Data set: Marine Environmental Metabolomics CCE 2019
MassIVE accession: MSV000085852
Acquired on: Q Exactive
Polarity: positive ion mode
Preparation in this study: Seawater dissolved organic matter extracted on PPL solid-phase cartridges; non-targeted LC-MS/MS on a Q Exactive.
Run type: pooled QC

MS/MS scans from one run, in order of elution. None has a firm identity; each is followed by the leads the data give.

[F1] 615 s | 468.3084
76.077 = 10 C3H10NO+ | 81.071 = 13 C6H9+
89.060 = 10 C4H9O2+ | 95.050 = 8 C6H7O+
95.086 = 17 C7H11+ | 104.107 = 20 C5H14NO+
105.070 = 8 C8H9+ | 107.071 = 7 C4H11O3+
107.086 = 10 C8H11+ | 109.102 = 10 C8H13+
119.086 = 10 C9H11+ | 121.101 = 7 C9H13+
133.102 = 12 | 147.117 = 8 C11H15+
159.117 = 8 C12H15+ | 184.074 = 19 C5H15NO4P+
313.274 = 100 C19H37O3+ | 327.291 = 11 C20H39O3+
Assignment: Best ion formula, uncertain: C22H47NO7P+.

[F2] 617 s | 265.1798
81.071 = 8 C6H9+ | 93.070 = 5 C7H9+
95.086 = 7 C7H11+ | 107.086 = 7 C8H11+
109.102 = 5 C8H13+ | 121.102 = 8 C9H13+
133.102 = 5 | 149.023 = 46
149.096 = 5 C10H13O+ | 153.055 = 5 C8H9O3+
163.039 = 33 | 163.111 = 5 C11H15O+
173.133 = 5 C13H17+ loss of C3H8O3 | 177.091 = 6 C11H13O2+ loss of C5H12O
191.107 = 13 C12H15O2+ loss of C4H10O | 209.117 = 19
233.154 = 6 C15H21O2+ loss of CH4O | 265.180 = 100 precursor
Assignment: The ion is C16H25O3+.

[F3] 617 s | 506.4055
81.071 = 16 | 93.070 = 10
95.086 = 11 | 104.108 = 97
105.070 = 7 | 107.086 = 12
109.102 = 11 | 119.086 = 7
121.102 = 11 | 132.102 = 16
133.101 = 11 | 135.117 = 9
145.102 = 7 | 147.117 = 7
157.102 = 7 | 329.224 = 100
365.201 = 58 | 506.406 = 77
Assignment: Small ions: 157.102 C12H13+, 147.117 C11H15+, 135.117 C10H15+, 132.102 C6H14NO2+, 121.102 C9H13+, 119.086 C9H11+, 109.102 C8H13+, 107.086 C8H11+, 105.070 C8H9+, 104.108 C5H14NO+, 95.086 C7H11+, 93.070 C7H9+, 81.071 C6H9+. Commonly read as 104.108 (choline), though other structures fit. No formula scored well. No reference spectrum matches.

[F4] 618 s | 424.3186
81.071 = 7 C6H9+ | 85.102 = 11 C6H13+
89.060 = 11 | 93.070 = 6 C7H9+
95.086 = 7 C7H11+ | 107.071 = 11
107.086 = 7 C8H11+ | 109.005 = 7 C2H6O3P+
109.101 = 6 C8H13+ | 119.086 = 7 C9H11+
126.032 = 13 C2H9NO3P+ | 133.102 = 8
147.117 = 6 C11H15+ | 164.047 = 18 C5H11NO3P+
165.032 = 6 C5H10O4P+ | 182.058 = 15 C5H13NO4P+
275.258 = 8 | 406.309 = 100 C21H45NO4P+ loss of H2O
Assignment: Likely formula C21H46NO5P ([M+H]+, ion C21H47NO5P+).
Structure candidates for C21H46NO5P [M+H]+, most likely first: CCCCCCCCCCCCCCCCOCC(O)COP(=O)(O)CCN (in silico), p=0.17 | none of these, p=0.83

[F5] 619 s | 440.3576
75.045 = 50 C3H7O2+ | 83.086 = 7 C6H11+
85.102 = 36 C6H13+ | 89.060 = 100 C4H9O2+
95.086 = 5 C7H11+ | 97.102 = 7 C7H13+
98.985 = 31 | 121.102 = 5 C9H13+
133.086 = 51 | 142.027 = 10
155.011 = 14 | 173.021 = 11
177.112 = 14 C8H17O4+ | 229.217 = 6 C14H29O2+
283.176 = 19 C12H27O7+ | 299.295 = 22 C19H39O2+
397.272 = 41 | 423.332 = 13 C22H47O7+ loss of NH3
Assignment: Best ion formula, uncertain: C22H50NO7+.
Structure candidates for C22H46O7 [M+NH4]+, most likely first: CCCCCCCCCCOCCOCCOCCOCCOCCOCCO, p=0.43 | none of these, p=0.57

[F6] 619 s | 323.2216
81.070 = 34 C6H9+ | 91.055 = 20 C7H7+
93.070 = 30 C7H9+ | 95.086 = 30 C7H11+
105.070 = 24 C8H9+ | 107.086 = 34 C8H11+
109.102 = 32 C8H13+ | 119.086 = 32 C9H11+
121.101 = 27 C9H13+ | 123.117 = 21 C9H15+
133.101 = 33 | 145.101 = 20
147.117 = 23 C11H15+ | 157.101 = 21 C12H13+
159.117 = 20 C12H15+ | 171.117 = 23 C13H15+
221.153 = 100 C14H21O2+ | 249.185 = 93 C16H25O2+ loss of C3H6O2
Assignment: Likely formula C19H30O4 ([M+H]+, ion C19H31O4+).

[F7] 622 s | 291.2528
85.102 = 23 C6H13+ | 89.060 = 100
93.070 = 10 C7H9+ | 95.086 = 19 C7H11+
107.086 = 12 C8H11+ | 119.086 = 10 C9H11+
133.086 = 17 | 149.096 = 25
151.097 = 33 C6H15O4+ | 171.117 = 10
175.112 = 11 | 189.127 = 12
231.139 = 9 | 231.174 = 10
233.154 = 14 | 249.186 = 11
255.174 = 10 | 273.186 = 25
Assignment: Tentatively 2-[2-(2-decoxyethoxy)ethoxy]ethanol, CCCCCCCCCCOCCOCCOCCO or a related isomer (C16H34O4, [M+H]+).
Structure candidates for C16H34O4 [M+H]+, most likely first: 2-[2-(2-decoxyethoxy)ethoxy]ethanol, CCCCCCCCCCOCCOCCOCCO, p=0.41 | none of these, p=0.59

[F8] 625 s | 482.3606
86.097 = 11 C5H12N+ | 104.107 = 100 C5H14NO+
125.000 = 6 C2H6O4P+ | 184.073 = 13 C5H15NO4P+
482.361 = 20 precursor
Assignment: Probably LPC O-16:0, C24H52NO6P, as [M+H]+.

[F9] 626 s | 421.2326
81.071 = 11 C6H9+ | 93.070 = 8 C7H9+
95.086 = 12 C7H11+ | 105.071 = 7 C8H9+
107.086 = 11 C8H11+ | 109.066 = 7 C7H9O+
109.102 = 10 C8H13+ | 119.086 = 9 C9H11+
121.101 = 9 C9H13+ | 133.102 = 13
145.102 = 8 | 146.982 = 26 C2H5NaO4P+
147.081 = 7 C10H11O+ | 147.117 = 7 C11H15+
159.117 = 9 C12H15+ | 221.056 = 10 C6H15NaO5P+
321.144 = 23 C12H27NaO6P+ | 421.235 = 100 precursor
Assignment: Likely Tri(butoxyethyl)phosphate, CCCCOCCOP(=O)(OCCOCCCC)OCCOCCCC or a close isomer (C18H39O7P, [M+Na]+).
Structure candidates for C18H39O7P [M+Na]+, most likely first: Tri(butoxyethyl)phosphate, CCCCOCCOP(=O)(OCCOCCCC)OCCOCCCC, p=0.13 | none of these, p=0.87

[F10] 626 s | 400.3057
81.070 = 13 C6H9+ | 83.086 = 21 C6H11+
85.029 = 20 C4H5O2+ | 89.060 = 14
93.071 = 11 C7H9+ | 95.086 = 15 C7H11+
98.985 = 13 | 99.045 = 53 C5H7O2+
101.097 = 11 C6H13O+ | 107.086 = 11 C8H11+
109.102 = 14 C8H13+ | 121.065 = 16 C8H9O+
143.011 = 10 | 199.073 = 46
200.076 = 27 | 271.154 = 26 C14H23O5+
283.263 = 100 C18H35O2+ | 300.166 = 23
Assignment: Tentatively Triton X-45(n=4), CC(C)(C)CC(C)(C)c1ccc(OCCOCCOCCOCCO)cc1 or a related isomer (C22H38O5, [M+NH4]+).
Structure candidates for C22H38O5 [M+NH4]+, most likely first: Triton X-45(n=4), CC(C)(C)CC(C)(C)c1ccc(OCCOCCOCCOCCO)cc1, p=0.33 | none of these, p=0.67

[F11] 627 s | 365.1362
81.071 = 3 | 93.071 = 2
95.086 = 3 | 105.070 = 3
107.086 = 3 | 109.102 = 3
119.086 = 3 | 121.101 = 3
133.101 = 20 | 137.060 = 3
143.107 = 100 C8H15O2+ | 144.110 = 78
145.101 = 3 | 157.102 = 3
159.117 = 2 | 212.974 = 3
277.180 = 13 | 365.136 = 14 precursor
Assignment: Likely formula C20H22O5 ([M+Na]+, ion C20H22NaO5+).

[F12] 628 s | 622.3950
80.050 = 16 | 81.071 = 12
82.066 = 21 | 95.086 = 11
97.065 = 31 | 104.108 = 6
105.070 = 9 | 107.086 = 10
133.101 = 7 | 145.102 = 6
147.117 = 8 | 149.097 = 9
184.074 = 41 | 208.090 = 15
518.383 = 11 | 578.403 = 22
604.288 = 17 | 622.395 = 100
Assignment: Small ions: 149.097 C10H13O+, 147.117 C11H15+, 107.086 C8H11+, 105.070 C8H9+, 104.108 C5H14NO+, 97.065 C6H9O+, 95.086 C7H11+, 82.066 C5H8N+, 80.050 C5H6N+. Commonly read as 104.108 (choline), though other structures fit. No formula scored well. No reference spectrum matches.

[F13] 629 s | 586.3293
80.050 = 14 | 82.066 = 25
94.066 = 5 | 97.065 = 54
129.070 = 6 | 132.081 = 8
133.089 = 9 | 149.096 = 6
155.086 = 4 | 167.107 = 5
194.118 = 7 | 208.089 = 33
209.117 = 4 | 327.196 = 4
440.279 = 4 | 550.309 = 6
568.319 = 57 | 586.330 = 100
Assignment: Mass differences fit 2 H2O to 550.309. Small ions: 155.086 C12H11+, 149.096 C10H13O+, 132.081 C9H10N+, 129.070 C10H9+, 97.065 C6H9O+, 94.066 C6H8N+, 82.066 C5H8N+, 80.050 C5H6N+. Ranked ion formulas (unconfirmed): C35H44N3O5+, score 0.14. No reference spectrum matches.

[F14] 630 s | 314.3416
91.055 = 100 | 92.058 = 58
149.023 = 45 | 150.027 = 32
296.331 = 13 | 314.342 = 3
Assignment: Best ion formula, uncertain: C20H44NO+. A better scan would help confirm this. Much of the strong signal is not assigned to this ion.

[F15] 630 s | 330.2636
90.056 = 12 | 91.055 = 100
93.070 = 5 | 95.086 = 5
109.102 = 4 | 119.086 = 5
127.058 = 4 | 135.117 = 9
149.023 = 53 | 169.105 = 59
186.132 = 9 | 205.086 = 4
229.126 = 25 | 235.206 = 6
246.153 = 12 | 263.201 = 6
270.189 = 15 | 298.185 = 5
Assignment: Best ion formula, uncertain: C18H36NO4+.
